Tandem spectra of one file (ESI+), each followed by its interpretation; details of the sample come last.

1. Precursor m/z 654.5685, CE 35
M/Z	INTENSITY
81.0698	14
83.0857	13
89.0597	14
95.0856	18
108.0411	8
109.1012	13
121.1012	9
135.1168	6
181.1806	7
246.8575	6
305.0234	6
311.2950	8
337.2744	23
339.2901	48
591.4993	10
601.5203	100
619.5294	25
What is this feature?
Ion C39H76NO6+, likely [M+NH4]+ of C39H72O6; structure open. RT 383 s.
Peak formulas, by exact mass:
81.0698 C6H9+
83.0857 C6H11+
95.0856 C7H11+
109.1012 C8H13+
121.1012 C9H13+
135.1168 C10H15+
311.2950 C20H39O2+
337.2744 C21H37O3+
339.2901 C21H39O3+
591.4993 C37H67O5+ loss of C2H9NO
601.5203 C39H69O4+ loss of 2 H2O + NH3
619.5294 C39H71O5+ loss of H2O + NH3

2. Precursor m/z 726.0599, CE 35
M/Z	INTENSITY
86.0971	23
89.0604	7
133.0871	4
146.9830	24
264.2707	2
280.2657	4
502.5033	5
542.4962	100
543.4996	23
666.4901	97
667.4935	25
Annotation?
Fragments with one fitting formula: 89.0604 C4H9O2+, 86.0971 C5H12N+. Often a marker: 86.0971 (leucine or isoleucine immonium); isomers are possible. The spectrum may be mixed. RT 384 s.

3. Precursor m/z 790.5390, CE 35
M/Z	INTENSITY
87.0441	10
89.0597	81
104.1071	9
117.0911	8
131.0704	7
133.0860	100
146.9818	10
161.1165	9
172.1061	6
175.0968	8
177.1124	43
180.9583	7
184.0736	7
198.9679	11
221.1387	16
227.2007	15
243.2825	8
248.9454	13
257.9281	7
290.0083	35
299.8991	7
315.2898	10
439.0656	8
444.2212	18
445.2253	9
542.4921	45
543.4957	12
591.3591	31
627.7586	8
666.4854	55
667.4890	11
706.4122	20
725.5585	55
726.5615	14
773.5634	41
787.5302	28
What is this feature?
Best ion formula, uncertain: C45H77NO8P+. The spectrum may be mixed. RT 386 s.
Peak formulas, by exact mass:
87.0441 C4H7O2+
104.1071 C5H14NO+
117.0911 C6H13O2+
131.0704 C6H11O3+
161.1165 C8H17O3+
175.0968 C8H15O4+
184.0736 C5H15NO4P+
227.2007 C14H27O2+
315.2898 C19H39O3+
542.4921 C36H64NO2+
666.4854 C38H69NO6P+

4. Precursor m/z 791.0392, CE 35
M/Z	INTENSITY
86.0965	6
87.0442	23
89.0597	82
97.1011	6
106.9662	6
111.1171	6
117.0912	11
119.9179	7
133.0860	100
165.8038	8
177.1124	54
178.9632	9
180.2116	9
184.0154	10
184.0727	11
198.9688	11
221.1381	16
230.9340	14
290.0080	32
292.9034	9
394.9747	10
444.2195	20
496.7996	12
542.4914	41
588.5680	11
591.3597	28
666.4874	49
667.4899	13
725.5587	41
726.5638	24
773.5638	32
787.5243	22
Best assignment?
Fragments with one fitting formula: 117.0912 C6H13O2+, 111.1171 C8H15+, 97.1011 C7H13+, 89.0597 C4H9O2+, 87.0442 C4H7O2+, 86.0965 C5H12N+. Often a marker: 89.0597 (polyethylene glycol unit); isomers are possible. RT 387 s.

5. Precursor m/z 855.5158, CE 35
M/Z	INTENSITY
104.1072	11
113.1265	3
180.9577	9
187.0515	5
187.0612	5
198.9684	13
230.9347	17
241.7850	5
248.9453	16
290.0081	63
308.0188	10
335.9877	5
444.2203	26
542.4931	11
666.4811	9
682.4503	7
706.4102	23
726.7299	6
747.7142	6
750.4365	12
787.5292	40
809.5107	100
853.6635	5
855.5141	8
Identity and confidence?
Losses from the precursor: CH2O2 to 809.5107. Fragments with one fitting formula: 104.1072 C5H14NO+. RT 387 s.

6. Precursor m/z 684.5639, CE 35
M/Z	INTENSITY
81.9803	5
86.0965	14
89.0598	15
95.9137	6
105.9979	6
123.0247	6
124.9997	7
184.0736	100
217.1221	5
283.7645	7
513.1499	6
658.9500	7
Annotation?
Fragments with one fitting formula: 89.0598 C4H9O2+, 86.0965 C5H12N+. Often a marker: 89.0598 (polyethylene glycol unit); isomers are possible. RT 389 s.

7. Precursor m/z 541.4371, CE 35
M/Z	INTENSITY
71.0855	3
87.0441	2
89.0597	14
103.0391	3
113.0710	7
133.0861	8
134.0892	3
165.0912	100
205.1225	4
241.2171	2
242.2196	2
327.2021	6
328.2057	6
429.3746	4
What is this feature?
Ranked ion formulas (unconfirmed): C34H57N2O3+ (68% of fragment height). The first would be C34H56N2O3 as [M+H]+. Under C34H57N2O3+: main product ions: 429.3746 C29H49O2+, 165.0912 C10H13O2+, 113.0710 C5H9N2O+. RT 391 s.

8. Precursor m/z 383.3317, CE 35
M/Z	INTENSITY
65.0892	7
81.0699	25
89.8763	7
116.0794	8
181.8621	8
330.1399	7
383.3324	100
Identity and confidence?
The ion is C27H43O+. A better scan would help confirm this. RT 391 s.

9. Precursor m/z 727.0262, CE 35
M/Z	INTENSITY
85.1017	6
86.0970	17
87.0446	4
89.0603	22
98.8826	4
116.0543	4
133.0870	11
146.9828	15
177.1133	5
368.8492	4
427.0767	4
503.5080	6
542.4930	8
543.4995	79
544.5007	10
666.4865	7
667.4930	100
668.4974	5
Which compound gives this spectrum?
Fragments with one fitting formula: 89.0603 C4H9O2+, 86.0970 C5H12N+, 85.1017 C6H13+. Often a marker: 89.0603 (polyethylene glycol unit), 86.0970 (leucine or isoleucine immonium); isomers are possible. The spectrum may be mixed. RT 391 s.

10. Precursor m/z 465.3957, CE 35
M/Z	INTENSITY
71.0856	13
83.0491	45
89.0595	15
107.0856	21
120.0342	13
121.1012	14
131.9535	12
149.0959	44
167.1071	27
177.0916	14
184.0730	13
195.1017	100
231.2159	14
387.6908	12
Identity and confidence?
Best ion formula, uncertain: C29H53O4+. RT 391 s.
Peak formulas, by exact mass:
71.0856 C5H11+
83.0491 C5H7O+
107.0856 C8H11+
121.1012 C9H13+
149.0959 C10H13O+
167.1071 C10H15O2+
177.0916 C11H13O2+
184.0730 C9H12O4+•
195.1017 C11H15O3+

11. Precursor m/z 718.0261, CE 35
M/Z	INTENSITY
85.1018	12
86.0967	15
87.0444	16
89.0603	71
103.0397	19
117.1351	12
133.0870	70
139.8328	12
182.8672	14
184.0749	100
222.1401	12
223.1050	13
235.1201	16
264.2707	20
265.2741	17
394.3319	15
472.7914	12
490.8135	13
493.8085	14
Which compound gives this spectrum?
Fragments with one fitting formula: 89.0603 C4H9O2+, 87.0444 C4H7O2+, 86.0967 C5H12N+, 85.1018 C6H13+. Often a marker: 89.0603 (polyethylene glycol unit); isomers are possible. The spectrum may be mixed. RT 391 s.

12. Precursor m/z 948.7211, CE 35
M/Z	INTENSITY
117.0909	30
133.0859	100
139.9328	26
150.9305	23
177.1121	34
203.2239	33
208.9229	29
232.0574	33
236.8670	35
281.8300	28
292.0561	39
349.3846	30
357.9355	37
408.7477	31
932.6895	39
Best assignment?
Fragments with one fitting formula: 117.0909 C6H13O2+. RT 393 s.

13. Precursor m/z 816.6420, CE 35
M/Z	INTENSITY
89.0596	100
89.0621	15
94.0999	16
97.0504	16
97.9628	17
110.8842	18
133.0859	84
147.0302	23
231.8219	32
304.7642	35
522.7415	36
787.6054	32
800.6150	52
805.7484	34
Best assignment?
Best ion formula, uncertain: C42H90NO13+. A better scan would help confirm this. RT 394 s.

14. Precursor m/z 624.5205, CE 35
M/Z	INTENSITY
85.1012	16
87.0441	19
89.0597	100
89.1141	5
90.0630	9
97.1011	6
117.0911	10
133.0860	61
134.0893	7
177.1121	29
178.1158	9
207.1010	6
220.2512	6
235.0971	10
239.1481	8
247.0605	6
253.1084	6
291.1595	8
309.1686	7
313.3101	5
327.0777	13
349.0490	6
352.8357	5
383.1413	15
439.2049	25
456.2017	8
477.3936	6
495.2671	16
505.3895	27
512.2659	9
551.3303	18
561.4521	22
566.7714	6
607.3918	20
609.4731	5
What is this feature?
Best ion formula, uncertain: C37H70NO6+. The spectrum may be mixed. RT 394 s.
Peak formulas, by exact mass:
85.1012 C6H13+
87.0441 C4H7O2+
97.1011 C7H13+
117.0911 C6H13O2+
207.1010 C12H15O3+
235.0971 C13H15O4+
239.1481 C10H23O6+
291.1595 C17H23O4+
309.1686 C17H25O5+
313.3101 C20H41O2+
477.3936 C30H53O4+
561.4521 C35H61O5+ loss of C2H9NO

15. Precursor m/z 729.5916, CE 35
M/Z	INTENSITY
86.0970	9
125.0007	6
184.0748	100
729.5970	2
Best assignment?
[M+H]+ of SM 36:2;O2, C41H81N2O6P. A better scan would help confirm this. RT 395 s.
Peak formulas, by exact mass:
86.0970 C5H12N+
125.0007 C2H6O4P+
184.0748 C12H10NO+
729.5970 C41H82N2O6P+ (precursor)

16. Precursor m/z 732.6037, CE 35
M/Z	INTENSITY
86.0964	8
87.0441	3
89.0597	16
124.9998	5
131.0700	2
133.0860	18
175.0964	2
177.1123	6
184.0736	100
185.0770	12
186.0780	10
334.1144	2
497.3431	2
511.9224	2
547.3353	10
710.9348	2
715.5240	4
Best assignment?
Fragments with one fitting formula: 89.0597 C4H9O2+, 86.0964 C5H12N+. Often a marker: 89.0597 (polyethylene glycol unit); isomers are possible. The spectrum may be mixed. RT 396 s.

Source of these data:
Source: Homo sapiens
Acquired on: Obitrap ID-X Tribrid
Study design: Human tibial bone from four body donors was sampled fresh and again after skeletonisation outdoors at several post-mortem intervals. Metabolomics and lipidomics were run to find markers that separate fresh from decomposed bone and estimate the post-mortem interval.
Sample: decomposition stage: Fresh; method: reversed-phase C18, positive ESI, lipidomics; clinical group: deceased body donor; material: tibial bone; time: 2-10 days (fresh, pre-placement)
Data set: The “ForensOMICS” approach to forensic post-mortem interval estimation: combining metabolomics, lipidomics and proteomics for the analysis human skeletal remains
